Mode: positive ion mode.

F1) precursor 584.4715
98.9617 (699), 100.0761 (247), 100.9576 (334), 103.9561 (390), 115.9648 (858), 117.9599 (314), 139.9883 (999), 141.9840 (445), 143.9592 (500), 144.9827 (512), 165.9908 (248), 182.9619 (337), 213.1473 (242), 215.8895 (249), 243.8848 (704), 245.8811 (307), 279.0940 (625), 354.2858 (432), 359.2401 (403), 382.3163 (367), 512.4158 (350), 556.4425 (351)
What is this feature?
Losses from the precursor: C2H4 to 556.4425.

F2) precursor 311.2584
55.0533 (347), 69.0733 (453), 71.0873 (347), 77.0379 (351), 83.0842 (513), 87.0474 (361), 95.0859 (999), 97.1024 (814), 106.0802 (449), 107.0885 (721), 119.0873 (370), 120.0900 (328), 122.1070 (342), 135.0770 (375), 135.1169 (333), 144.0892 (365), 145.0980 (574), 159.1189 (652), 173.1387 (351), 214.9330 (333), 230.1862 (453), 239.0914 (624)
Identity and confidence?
C19H35O3+; most likely C19H34O3 as [M+H]+. No structure assigned. Some main peaks are unassigned, so the spectrum may be mixed.

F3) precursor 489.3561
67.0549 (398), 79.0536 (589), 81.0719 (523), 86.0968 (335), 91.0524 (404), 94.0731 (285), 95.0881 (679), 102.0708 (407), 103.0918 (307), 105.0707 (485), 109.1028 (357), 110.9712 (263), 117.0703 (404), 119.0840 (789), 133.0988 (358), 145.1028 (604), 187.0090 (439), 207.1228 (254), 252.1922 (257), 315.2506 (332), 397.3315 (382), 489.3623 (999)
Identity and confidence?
By mass alone: 145.1028 C11H13+, 117.0703 C9H9+, 109.1028 C8H13+, 105.0707 C8H9+, 86.0968 C5H12N+, 67.0549 C5H7+. Commonly read as 86.0968 (leucine or isoleucine immonium), though other structures fit.

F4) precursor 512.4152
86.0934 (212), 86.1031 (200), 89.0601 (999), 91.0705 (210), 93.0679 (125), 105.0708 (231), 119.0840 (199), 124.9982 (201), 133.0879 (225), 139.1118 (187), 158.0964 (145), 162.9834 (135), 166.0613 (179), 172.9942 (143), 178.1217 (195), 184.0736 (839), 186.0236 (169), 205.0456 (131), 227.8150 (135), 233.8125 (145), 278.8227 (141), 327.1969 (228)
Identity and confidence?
By mass alone: 105.0708 C8H9+, 89.0601 C4H9O2+. Commonly read as 89.0601 (polyethylene glycol unit), though other structures fit.

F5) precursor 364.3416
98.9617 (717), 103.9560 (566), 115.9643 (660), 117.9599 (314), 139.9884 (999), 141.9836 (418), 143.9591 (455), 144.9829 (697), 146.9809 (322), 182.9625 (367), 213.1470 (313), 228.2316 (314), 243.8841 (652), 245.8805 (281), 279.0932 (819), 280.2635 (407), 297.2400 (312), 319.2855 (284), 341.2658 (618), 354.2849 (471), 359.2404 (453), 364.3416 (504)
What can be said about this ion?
Losses from the precursor: C2H7N to 319.2855.

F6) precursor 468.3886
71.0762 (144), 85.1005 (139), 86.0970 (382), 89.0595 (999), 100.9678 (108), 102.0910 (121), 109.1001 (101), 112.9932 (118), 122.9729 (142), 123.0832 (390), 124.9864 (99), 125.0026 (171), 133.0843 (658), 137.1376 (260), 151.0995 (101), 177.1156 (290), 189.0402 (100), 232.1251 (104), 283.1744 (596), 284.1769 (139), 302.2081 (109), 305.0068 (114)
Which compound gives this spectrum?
Ion formula probably C24H54NO7+. This spectrum alone may not be enough to confirm it.

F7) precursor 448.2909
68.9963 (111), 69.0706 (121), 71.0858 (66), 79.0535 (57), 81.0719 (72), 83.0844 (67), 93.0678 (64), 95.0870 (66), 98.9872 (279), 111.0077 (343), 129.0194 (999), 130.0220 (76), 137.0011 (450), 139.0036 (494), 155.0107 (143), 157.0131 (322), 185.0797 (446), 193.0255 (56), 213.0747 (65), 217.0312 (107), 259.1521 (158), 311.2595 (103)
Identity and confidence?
Ion formula probably C22H42NO8+.
Assigned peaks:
69.0706 = C5H9+
71.0858 = C5H11+
79.0535 = C6H7+
95.0870 = C7H11+
111.0077 = C5H3O3+
129.0194 = C5H5O4+
157.0131 = C6H5O5+
311.2595 = C19H35O3+ (C3H7NO5 lost)

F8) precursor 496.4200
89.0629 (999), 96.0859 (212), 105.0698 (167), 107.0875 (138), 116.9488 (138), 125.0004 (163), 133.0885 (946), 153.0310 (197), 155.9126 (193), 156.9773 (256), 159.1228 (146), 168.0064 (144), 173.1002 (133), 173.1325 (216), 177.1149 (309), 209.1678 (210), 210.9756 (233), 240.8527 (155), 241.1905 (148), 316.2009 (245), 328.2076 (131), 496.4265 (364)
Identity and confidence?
Ion formula probably C26H58NO7+. This spectrum alone may not be enough to confirm it. Some main peaks are unassigned, so the spectrum may be mixed.

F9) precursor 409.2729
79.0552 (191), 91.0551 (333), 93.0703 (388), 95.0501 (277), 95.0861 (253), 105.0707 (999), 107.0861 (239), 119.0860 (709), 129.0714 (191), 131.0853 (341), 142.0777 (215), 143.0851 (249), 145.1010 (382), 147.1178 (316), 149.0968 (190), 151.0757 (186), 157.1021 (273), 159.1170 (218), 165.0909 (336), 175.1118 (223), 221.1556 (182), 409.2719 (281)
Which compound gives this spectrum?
C27H37O3+; most likely C27H36O3 as [M+H]+. No structure assigned.
Assigned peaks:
79.0552 = C6H7+
91.0551 = C7H7+
93.0703 = C7H9+
95.0501 = C6H7O+
95.0861 = C7H11+
105.0707 = C8H9+
107.0861 = C8H11+
119.0860 = C9H11+
129.0714 = C10H9+
131.0853 = C10H11+
142.0777 = C11H10+•
145.1010 = C11H13+
147.1178 = C11H15+
149.0968 = C10H13O+
151.0757 = C9H11O2+
157.1021 = C12H13+
159.1170 = C12H15+
165.0909 = C10H13O2+
175.1118 = C12H15O+
221.1556 = C14H21O2+ (C13H16O lost)
409.2719 = C27H37O3+ (precursor)
Candidates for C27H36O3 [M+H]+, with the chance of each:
Apo-10'-violaxanthal, CC(C=CC=O)=CC=CC=C(C)C=CC=C(C)C=CC12OC1(C)CC(O)CC2(C)C 22%
CC(C=CC=O)=CC=CC=C(C)C=CC=C(C)C1C=C2C(C)(C)CC(O)CC2(C)O1 (in silico) 5%
CC(=O)CCCC(C)(C)C(=O)C=CC(C)=CC=CC(C)=CC=CC=C(C)C=CC=O 3%
other 70%

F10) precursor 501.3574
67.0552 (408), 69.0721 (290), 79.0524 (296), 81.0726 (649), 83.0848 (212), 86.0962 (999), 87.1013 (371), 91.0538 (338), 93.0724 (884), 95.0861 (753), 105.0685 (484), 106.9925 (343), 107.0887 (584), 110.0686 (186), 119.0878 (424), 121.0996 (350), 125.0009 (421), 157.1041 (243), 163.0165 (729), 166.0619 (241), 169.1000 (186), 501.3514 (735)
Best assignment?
By mass alone: 95.0861 C7H11+, 86.0962 C5H12N+, 67.0552 C5H7+. Commonly read as 86.0962 (leucine or isoleucine immonium), though other structures fit.

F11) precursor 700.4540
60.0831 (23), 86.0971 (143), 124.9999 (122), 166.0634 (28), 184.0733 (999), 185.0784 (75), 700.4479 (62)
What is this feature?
Ranked ion formulas (unconfirmed): C35H68NNaO9P+ 0.15. By mass alone: 86.0971 C5H12N+.

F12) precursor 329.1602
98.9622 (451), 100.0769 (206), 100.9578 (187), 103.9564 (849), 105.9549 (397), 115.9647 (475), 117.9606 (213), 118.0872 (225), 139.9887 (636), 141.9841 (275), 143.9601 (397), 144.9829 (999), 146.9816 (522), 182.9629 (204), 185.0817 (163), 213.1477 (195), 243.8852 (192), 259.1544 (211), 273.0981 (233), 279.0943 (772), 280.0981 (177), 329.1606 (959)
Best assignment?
Losses from the precursor: C4H8 to 273.0981. By mass alone: 118.0872 C5H12NO2+, 100.0769 C5H10NO+.

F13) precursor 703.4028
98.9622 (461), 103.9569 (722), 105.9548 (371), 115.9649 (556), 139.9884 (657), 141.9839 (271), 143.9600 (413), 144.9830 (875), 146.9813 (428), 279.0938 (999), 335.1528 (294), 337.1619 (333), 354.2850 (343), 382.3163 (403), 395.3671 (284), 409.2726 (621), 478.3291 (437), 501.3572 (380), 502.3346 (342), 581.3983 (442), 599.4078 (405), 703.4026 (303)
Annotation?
No confident match or formula.

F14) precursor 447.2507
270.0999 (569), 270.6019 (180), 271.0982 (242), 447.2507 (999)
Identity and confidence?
Ion formula probably C22H40O7P+. Another ion of the same compound would help confirm this.

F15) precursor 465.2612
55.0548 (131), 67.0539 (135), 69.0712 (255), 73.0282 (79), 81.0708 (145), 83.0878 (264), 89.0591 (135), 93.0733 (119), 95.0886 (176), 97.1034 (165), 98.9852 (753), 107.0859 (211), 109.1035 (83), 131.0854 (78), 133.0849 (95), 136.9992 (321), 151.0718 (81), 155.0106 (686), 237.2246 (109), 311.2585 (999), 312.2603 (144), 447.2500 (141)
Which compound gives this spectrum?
A weak lead: LPG 16:1, C22H43O9P, [M+H-H2O]+.
Assigned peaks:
55.0548 = C4H7+
67.0539 = C5H7+
69.0712 = C5H9+
73.0282 = C3H5O2+
81.0708 = C6H9+
89.0591 = C4H9O2+
98.9852 = H4O4P+
107.0859 = C8H11+
131.0854 = C10H11+
155.0106 = C3H8O5P+
311.2585 = C19H35O3+ (C3H7O5P lost)
447.2500 = C22H40O7P+ (H2O lost)

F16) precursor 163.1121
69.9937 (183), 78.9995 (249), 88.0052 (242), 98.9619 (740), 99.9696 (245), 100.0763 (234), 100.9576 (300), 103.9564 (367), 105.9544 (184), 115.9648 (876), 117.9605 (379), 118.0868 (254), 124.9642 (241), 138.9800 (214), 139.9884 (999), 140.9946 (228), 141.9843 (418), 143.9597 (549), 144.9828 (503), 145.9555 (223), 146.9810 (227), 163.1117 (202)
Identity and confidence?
The ion is C11H15O+. Another ion of the same compound would help confirm this. Some main peaks are unassigned, so the spectrum may be mixed.

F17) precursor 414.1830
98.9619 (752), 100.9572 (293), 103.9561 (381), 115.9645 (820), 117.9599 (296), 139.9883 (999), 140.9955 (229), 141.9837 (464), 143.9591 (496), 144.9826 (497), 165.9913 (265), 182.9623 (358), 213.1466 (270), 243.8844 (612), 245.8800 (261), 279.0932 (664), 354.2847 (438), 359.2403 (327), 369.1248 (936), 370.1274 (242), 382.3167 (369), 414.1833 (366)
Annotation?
Losses from the precursor: C2H7N to 369.1248.

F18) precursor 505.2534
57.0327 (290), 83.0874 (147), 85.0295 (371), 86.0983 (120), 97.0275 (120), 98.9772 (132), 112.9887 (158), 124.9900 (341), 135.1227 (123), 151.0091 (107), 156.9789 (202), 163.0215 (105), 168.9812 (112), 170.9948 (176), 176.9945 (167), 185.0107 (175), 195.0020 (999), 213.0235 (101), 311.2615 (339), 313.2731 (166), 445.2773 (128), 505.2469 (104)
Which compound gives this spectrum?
By mass alone: 85.0295 C4H5O2+, 57.0327 C3H5O+.

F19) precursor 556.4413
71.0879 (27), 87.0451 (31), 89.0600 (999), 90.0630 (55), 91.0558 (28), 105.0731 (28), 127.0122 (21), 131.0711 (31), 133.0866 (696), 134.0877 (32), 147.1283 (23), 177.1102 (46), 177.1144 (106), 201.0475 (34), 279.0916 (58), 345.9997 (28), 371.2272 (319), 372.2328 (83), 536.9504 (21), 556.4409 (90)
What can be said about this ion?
[M+NH4]+ of C28H58O9; probably Octaethylene glycol monododecyl ether, CCCCCCCCCCCCOCCOCCOCCOCCOCCOCCOCCOCCO or a near isomer. Class: Organooxygen compounds.
Assigned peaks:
89.0600 = C4H9O2+
133.0866 = C6H13O3+
177.1144 = C8H17O4+
371.2272 = C16H35O9+ (C12H27N lost)
556.4409 = C28H62NO9+ (precursor)
Candidates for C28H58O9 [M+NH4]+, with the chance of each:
Octaethylene glycol monododecyl ether, CCCCCCCCCCCCOCCOCCOCCOCCOCCOCCOCCOCCO 71%
other 29%

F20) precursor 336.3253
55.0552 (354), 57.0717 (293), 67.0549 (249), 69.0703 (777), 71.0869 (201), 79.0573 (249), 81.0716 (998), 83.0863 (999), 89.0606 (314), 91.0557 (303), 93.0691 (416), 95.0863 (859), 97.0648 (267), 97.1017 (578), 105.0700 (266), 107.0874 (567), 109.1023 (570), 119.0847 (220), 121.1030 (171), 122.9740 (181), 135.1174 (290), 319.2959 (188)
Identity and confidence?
A weak lead: FA 22:2 amide, C22H41NO, [M+H]+.
Assigned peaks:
55.0552 = C4H7+
67.0549 = C5H7+
69.0703 = C5H9+
71.0869 = C5H11+
83.0863 = C6H11+
91.0557 = C7H7+
95.0863 = C7H11+
97.0648 = C6H9O+
97.1017 = C7H13+
105.0700 = C8H9+
109.1023 = C8H13+
121.1030 = C9H13+
135.1174 = C10H15+

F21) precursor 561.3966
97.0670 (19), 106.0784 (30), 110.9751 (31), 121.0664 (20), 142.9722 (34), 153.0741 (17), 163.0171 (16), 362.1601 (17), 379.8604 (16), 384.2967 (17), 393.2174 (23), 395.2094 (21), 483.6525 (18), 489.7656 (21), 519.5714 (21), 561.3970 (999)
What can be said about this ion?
The ion is C28H58NaO9+. Another ion of the same compound would help confirm this.

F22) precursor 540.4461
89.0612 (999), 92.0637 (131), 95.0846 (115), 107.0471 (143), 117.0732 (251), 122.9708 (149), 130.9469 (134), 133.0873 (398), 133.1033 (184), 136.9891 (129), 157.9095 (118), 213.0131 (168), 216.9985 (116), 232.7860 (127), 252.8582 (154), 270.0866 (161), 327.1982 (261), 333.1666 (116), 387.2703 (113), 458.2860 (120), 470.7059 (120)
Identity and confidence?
Ion formula probably C28H62NO8+.
